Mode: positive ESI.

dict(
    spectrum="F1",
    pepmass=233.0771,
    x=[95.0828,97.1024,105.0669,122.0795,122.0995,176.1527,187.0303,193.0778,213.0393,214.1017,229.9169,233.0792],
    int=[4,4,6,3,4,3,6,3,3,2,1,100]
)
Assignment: Fragments with one fitting formula: 122.0795 C4H12NO3+, 97.1024 C7H13+. It comes off at 5.2 min.

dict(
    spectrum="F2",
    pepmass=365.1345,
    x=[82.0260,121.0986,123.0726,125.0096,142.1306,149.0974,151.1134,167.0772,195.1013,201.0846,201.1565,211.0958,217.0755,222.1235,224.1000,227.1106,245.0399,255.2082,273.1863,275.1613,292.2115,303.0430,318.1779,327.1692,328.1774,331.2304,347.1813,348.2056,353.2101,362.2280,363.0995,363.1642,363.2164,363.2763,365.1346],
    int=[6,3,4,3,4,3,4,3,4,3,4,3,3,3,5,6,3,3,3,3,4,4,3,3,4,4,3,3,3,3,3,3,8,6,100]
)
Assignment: The ion is C20H22NaO5+. Another ion of the same compound would help confirm this. It comes off at 5.2 min.

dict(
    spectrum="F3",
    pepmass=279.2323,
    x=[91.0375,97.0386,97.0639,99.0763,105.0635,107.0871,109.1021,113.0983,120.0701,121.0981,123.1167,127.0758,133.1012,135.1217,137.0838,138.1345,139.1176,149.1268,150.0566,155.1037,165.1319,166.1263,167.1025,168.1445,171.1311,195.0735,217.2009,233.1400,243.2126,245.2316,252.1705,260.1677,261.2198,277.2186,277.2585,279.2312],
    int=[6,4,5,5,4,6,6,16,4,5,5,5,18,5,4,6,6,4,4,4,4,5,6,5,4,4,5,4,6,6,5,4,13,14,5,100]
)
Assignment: Ion formula probably C18H31O2+. It comes off at 5.2 min.

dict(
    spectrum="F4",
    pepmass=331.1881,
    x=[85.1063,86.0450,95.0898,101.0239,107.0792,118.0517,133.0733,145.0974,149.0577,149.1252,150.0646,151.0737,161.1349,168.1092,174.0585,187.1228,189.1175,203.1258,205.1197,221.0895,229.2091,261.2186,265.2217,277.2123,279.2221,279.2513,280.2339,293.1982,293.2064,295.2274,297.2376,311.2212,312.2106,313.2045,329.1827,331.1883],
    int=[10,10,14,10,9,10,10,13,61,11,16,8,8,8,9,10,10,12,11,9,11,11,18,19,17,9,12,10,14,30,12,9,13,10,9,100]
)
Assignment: Ion formula probably C20H27O4+. This scan alone may not settle the call. Much of the strong signal is not assigned to this ion. It comes off at 5.2 min.

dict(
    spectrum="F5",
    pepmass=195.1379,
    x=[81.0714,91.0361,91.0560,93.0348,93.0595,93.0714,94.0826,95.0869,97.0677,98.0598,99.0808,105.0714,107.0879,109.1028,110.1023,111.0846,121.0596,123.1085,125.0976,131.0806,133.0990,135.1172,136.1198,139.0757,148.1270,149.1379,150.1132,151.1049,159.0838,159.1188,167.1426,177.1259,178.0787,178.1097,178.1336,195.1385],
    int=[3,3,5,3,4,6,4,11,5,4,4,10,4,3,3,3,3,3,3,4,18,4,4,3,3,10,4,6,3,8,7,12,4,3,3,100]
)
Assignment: The ion is C12H19O2+. It comes off at 5.3 min.

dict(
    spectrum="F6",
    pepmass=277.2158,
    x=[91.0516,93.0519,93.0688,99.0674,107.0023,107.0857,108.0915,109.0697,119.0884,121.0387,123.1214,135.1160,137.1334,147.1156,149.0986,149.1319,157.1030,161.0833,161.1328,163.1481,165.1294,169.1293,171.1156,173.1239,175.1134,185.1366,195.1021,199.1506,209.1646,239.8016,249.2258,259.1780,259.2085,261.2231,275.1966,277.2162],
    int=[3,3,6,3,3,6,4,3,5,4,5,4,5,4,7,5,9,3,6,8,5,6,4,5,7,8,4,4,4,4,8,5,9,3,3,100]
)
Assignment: Ion formula probably C18H29O2+. It comes off at 5.3 min.

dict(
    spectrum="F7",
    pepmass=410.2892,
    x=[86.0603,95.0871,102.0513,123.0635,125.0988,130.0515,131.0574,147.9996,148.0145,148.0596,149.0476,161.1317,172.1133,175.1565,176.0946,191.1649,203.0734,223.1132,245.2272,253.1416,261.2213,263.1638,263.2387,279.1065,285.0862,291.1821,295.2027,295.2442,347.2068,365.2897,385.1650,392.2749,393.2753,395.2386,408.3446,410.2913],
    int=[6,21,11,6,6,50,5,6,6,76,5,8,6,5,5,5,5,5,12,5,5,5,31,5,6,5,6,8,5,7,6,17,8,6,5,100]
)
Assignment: C23H40NO5+; most likely C23H39NO5 as [M+H]+. No structure assigned. Likely class: Carboxylic acids and derivatives. It comes off at 5.3 min.
Fragment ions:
- 410.2913 = precursor
- 295.2442 = C22H31+
- 295.2027 = C21H27O+
- 263.2387 = C18H31O+
- 263.1638 = C16H23O3+
- 261.2213 = C18H29O+
- 253.1416 = C14H21O4+
- 245.2272 = C18H29+
- 223.1132 = C16H15O+
- 191.1649 = C10H23O3+
- 172.1133 = C12H14N+
- 161.1317 = C12H17+
- 148.0596 = C5H10NO4+
- 130.0515 = C5H8NO3+
- 123.0635 = C4H11O4+
- 95.0871 = C7H11+
- 86.0603 = C4H8NO+

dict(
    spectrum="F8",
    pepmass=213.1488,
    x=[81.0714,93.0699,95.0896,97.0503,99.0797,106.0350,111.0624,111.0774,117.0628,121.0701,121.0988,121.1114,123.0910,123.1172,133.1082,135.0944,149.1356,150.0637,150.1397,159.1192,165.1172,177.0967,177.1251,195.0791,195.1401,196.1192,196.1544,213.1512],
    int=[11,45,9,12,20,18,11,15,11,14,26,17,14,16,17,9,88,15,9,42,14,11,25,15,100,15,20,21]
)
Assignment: Ion formula probably C12H21O3+. Much of the strong signal is not assigned to this ion. It comes off at 5.3 min.

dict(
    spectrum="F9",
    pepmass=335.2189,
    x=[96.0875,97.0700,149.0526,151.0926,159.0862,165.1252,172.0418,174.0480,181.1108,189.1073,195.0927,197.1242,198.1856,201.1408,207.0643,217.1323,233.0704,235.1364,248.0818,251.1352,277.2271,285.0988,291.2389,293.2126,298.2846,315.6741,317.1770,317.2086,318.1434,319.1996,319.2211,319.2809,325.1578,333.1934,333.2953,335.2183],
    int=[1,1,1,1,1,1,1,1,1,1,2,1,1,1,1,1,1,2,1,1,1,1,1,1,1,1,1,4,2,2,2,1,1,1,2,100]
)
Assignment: Ion formula probably C20H31O4+. This scan alone may not settle the call. It comes off at 5.3 min.

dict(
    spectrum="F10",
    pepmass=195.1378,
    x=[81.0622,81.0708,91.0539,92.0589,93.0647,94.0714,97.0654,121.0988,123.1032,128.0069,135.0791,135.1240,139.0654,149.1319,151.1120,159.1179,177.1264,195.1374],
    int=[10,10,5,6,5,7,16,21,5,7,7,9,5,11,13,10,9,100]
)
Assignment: The ion is C12H19O2+. It comes off at 5.3 min.
Fragment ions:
- 195.1374 = precursor
- 177.1264 = C12H17O+ loss of H2O
- 159.1179 = C12H15+ loss of 2 H2O
- 151.1120 = C10H15O+ loss of C2H4O
- 149.1319 = C11H17+ loss of CH2O2
- 135.0791 = C9H11O+ loss of C3H8O
- 97.0654 = C6H9O+ loss of C6H10O
- 91.0539 = C7H7+
- 81.0708 = C6H9+
Candidates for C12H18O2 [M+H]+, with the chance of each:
- CC1CCC(O)C2(C)CCC(=O)C=C12 (0.05)
- 1,5,5-trimethyl-6-oxobicyclo[2.2.2]octane-2-carbaldehyde, CC1(C)C(=O)C2(C)CCC1CC2C=O (0.05)
- Teuhetenone A, CC1(O)CCCC2(C)CCC(=O)C=C12 (0.04)
- other (0.86)

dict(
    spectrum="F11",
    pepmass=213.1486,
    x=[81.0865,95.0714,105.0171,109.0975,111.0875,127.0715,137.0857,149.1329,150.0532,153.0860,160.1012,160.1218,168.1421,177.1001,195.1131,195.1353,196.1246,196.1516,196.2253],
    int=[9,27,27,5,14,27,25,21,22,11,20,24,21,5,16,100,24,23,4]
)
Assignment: Precursor loses CH2O2 + H2O to 149.1329. Fragments with one fitting formula: 149.1329 C11H17+. It comes off at 5.3 min.

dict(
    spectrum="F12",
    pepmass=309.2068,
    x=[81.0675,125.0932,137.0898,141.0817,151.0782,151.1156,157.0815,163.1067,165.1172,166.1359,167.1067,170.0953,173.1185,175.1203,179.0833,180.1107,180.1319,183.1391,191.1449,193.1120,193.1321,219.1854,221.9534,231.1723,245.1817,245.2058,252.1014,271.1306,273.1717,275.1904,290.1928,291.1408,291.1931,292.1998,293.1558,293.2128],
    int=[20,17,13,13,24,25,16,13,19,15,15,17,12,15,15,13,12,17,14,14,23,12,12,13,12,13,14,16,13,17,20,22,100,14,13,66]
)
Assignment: Ion formula probably C18H29O4+. Much of the strong signal is not assigned to this ion. It comes off at 5.3 min.

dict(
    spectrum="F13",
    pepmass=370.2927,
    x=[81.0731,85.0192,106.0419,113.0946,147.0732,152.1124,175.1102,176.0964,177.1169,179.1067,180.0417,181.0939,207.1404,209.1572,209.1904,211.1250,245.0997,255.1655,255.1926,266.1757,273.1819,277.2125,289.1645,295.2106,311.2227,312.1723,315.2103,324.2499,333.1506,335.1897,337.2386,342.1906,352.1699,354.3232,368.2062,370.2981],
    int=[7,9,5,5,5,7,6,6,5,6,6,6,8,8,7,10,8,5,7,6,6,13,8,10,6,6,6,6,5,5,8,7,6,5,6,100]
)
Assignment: Ion formula probably C21H40NO4+. This scan alone may not settle the call. It comes off at 5.3 min.

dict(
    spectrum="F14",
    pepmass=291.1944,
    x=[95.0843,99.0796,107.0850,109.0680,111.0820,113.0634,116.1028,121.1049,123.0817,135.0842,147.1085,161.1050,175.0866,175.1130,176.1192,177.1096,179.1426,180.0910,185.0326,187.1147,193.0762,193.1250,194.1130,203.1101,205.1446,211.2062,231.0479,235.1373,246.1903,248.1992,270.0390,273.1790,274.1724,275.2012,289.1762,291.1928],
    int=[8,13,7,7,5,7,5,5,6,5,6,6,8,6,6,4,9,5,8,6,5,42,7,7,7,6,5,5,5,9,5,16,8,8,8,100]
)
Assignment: Ion formula probably C18H27O3+. This scan alone may not settle the call. It comes off at 5.3 min.

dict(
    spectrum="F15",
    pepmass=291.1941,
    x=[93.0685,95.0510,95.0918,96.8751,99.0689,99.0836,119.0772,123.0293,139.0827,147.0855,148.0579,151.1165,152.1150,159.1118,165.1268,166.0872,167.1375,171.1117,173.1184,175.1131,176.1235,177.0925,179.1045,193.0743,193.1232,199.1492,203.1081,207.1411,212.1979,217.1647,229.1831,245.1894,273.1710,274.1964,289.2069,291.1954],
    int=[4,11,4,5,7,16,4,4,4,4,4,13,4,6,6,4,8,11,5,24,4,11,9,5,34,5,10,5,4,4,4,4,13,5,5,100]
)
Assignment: Ion formula probably C18H27O3+. It comes off at 5.3 min.

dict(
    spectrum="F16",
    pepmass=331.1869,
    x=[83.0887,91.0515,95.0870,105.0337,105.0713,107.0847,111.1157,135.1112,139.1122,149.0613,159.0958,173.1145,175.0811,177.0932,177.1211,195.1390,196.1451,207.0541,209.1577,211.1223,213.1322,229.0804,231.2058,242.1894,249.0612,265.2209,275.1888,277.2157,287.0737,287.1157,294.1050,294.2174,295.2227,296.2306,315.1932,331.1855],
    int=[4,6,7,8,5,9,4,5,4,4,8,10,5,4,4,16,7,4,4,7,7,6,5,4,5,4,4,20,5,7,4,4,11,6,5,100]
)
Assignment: Fragments with one fitting formula: 135.1112 C5H15N2O2+, 111.1157 C8H15+, 95.0870 C7H11+. It comes off at 5.3 min.

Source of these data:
Species: Homo sapiens
Mass spectrometer: maXis
Extract: 80% methanol
Material: skin swab
Clinical group: deceased
Treatment: decomposition of donor body outdoors
Method: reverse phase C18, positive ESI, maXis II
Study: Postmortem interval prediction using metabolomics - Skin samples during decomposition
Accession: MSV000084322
